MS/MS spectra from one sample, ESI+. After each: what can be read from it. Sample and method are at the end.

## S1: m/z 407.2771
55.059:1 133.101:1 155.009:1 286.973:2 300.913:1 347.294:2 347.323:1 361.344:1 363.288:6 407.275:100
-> Tentative composition C22H40NaO5+. This scan alone may not settle the call. Observed at 238 s.

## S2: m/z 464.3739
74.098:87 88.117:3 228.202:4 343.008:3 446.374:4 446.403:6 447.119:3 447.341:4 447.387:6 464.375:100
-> Tentative composition C28H50NO4+. This scan alone may not settle the call. Observed at 239 s.

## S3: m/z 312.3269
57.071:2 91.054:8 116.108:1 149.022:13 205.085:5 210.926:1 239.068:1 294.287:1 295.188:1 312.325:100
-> Tentative composition C20H42NO+. The call may need more than this one scan. Observed at 244 s.

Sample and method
Species: Homo sapiens
Preparation in this study: Serum lipid extraction.
Clinical group: benign multiple sclerosis
Method: LC-QTOF positive mode
Material: serum
Project: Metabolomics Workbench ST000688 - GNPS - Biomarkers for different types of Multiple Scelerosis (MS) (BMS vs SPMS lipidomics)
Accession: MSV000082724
